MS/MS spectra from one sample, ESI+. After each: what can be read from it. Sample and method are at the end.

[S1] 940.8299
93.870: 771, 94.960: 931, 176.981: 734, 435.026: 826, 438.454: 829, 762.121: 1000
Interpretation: Tentative composition C60H110NO6+. Much of the strong signal is not assigned to this ion.

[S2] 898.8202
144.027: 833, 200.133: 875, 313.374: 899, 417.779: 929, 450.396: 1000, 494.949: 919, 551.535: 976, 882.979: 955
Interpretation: Tentative composition C58H108NO5+. Another ion of the same compound would help confirm this. Much of the strong signal is not assigned to this ion.

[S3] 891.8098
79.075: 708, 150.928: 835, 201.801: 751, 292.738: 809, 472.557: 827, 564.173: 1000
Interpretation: Tentative composition C55H107N2O6+. Another ion of the same compound would help confirm this. Much of the strong signal is not assigned to this ion.

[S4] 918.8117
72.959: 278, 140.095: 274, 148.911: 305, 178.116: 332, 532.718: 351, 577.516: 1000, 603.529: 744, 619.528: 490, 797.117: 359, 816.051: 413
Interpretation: Tentative composition C57H108NO7+.

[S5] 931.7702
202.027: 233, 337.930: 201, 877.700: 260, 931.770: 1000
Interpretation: Ion formula C59H104NaO6+; adduct and structure open. Another ion of the same compound would help confirm this.

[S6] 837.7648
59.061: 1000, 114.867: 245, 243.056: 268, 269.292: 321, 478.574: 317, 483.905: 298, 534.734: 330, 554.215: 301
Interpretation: Ion formula C51H101N2O6+; adduct and structure open. Another ion of the same compound would help confirm this.

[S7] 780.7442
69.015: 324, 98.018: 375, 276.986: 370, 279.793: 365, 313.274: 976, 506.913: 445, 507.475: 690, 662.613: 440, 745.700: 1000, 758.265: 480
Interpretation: Tentative composition C49H98NO5+. Much of the strong signal is not assigned to this ion.

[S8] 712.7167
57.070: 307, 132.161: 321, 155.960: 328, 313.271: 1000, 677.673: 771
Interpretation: Tentative composition C45H94NO4+.

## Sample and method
Species: Homo sapiens
MS platform: Thermo Q Exactive Orbitrap
Genotype: empty vector control
Extract: butanol-methanol 1:1
Strain: CWR22res
Material: prostate cancer cells
This injection: chromatography: Reversed phase; Acquity CSH C18 (100 x 2.1mm, 1.7um); condition: CWR22res_EV
Dataset: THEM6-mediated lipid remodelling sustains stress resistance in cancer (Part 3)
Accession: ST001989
